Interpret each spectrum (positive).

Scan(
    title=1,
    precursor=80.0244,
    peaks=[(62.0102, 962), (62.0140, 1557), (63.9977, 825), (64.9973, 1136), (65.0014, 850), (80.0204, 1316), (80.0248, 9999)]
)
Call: Composition C2H7OS+; not identified further. The selected precursor is its M+1 isotope peak. Retention 114 s. Collision energy 50.

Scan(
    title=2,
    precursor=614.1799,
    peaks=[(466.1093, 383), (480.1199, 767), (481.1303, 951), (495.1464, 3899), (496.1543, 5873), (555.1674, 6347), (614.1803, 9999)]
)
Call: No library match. No confident formula. Retention 116 s. Collision energy 50.

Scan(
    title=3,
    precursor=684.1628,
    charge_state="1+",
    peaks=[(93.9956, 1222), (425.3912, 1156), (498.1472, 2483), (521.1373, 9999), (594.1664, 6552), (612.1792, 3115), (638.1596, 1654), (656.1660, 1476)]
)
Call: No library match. Tentative formulas, best first: C44H27FNO4S+, score 0.14; C41H28F2NO5S+, score 0.13. Retention 118 s. Collision energy 50.

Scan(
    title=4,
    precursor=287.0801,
    peaks=[(81.0699, 3178, "C6H9+"), (97.0048, 4304, "CH6O3P+"), (153.8682, 2820), (177.0682, 9999, "C7H14O3P+"), (180.0810, 7904), (268.8312, 3401)]
)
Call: Ion C9H21O6P2+, likely [M+H]+ of C9H20O6P2; structure open. Retention 117 s. Collision energy 50.
Possible structures for C9H20O6P2 [M+H]+ (probability): CCC1(COP(C)(=O)OC)COP(C)(=O)OC1 (0.39) | other (0.61)

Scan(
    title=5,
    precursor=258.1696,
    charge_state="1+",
    peaks=[(58.0650, 9999, "C3H8N+"), (59.0686, 2573), (81.0703, 2422, "C6H9+"), (167.0735, 5263), (192.1387, 1875, "C12H18NO+")]
)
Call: Best ion formula, uncertain: C13H24NO4+. A better scan would help confirm this. Retention 118 s. Collision energy 50.
Possible structures for C13H23NO4 [M+H]+ (probability): C=CCN(C(=O)OC(C)(C)C)C(=O)OC(C)(C)C (0.12) | other (0.88)

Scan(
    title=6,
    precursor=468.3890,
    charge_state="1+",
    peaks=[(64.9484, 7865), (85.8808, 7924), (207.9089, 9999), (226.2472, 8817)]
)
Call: Best ion formula, uncertain: C24H54NO7+. A better scan would help confirm this. Much of the strong signal is not assigned to this ion. Retention 118 s. Collision energy 50.

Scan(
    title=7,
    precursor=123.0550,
    peaks=[(40.0155, 323), (41.0657, 305), (76.0942, 466), (80.0493, 2077, "C5H6N+"), (82.9292, 322), (88.0828, 387), (96.0447, 609, "C5H6NO+"), (123.0551, 9999, "precursor")]
)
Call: Tentatively Nicotinamide, NC(=O)c1cccnc1 (C6H6N2O, [M+H]+). Retention 116 s. Collision energy 50.
Possible structures for C6H6N2O [M+H]+ (probability): Nicotinamide, NC(=O)c1cccnc1 (0.61) | Isonicotinamide, NC(=O)c1ccncc1 (0.30) | other (0.09)

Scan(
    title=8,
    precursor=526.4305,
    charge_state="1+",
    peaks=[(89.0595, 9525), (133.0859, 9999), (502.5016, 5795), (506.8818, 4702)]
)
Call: Ion C27H60NO8+, likely [M+NH4]+ of C27H56O8; structure open. Retention 116 s. Collision energy 50.

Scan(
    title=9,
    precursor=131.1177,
    peaks=[(58.9397, 1460), (88.0759, 2326, "C4H10NO+"), (131.1174, 9999, "precursor")]
)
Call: Ion C6H15N2O+, likely [M+H]+ of C6H14N2O; structure open. A better scan would help confirm this. Retention 115 s. Collision energy 50.

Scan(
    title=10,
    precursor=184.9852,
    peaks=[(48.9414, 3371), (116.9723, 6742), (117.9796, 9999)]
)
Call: Reads as inorganic or metal-containing ion. A better scan would help confirm this. Retention 117 s. Collision energy 50.

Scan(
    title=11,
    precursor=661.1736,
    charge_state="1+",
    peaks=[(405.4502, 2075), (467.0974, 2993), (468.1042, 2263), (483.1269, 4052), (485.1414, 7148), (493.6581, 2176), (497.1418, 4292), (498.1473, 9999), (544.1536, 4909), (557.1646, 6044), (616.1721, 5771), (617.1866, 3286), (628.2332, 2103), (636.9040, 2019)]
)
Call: Best ion formula, uncertain: C29H34NaO16+. A better scan would help confirm this. Retention 115 s. Collision energy 50.

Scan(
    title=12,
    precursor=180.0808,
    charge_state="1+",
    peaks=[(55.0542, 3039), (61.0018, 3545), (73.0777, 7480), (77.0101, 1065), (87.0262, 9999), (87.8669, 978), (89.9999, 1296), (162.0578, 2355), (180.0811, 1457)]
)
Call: Best ion formula, uncertain: C13H10N+. Possibly formed in the source. Much of the strong signal is not assigned to this ion. Retention 115 s. Collision energy 50.

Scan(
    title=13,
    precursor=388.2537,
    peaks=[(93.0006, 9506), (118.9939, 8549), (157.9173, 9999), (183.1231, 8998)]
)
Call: Best ion formula, uncertain: C16H38NO9+. A better scan would help confirm this. Much of the strong signal is not assigned to this ion. Retention 115 s. Collision energy 50.

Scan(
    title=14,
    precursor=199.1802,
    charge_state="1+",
    peaks=[(44.9627, 1931), (55.0344, 2151), (74.0964, 9999, "C4H12N+"), (167.1033, 2181)]
)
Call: Ion C11H23N2O+, likely [M+H]+ of C11H22N2O; structure open. Retention 115 s. Collision energy 50.

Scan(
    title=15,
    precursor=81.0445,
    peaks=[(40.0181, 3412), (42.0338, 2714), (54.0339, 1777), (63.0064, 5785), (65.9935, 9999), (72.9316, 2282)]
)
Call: Composition C4H5N2+; not identified further. A better scan would help confirm this. The spectrum may be mixed. Retention 115 s. Collision energy 50.

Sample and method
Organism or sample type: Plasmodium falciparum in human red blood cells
Instrument: Thermo Orbitrap Exploris 240
Dose: 41 µM
Time: 8 h
Material: red blood cells
Health: infected
Strain: PfD7-GFP
Sample: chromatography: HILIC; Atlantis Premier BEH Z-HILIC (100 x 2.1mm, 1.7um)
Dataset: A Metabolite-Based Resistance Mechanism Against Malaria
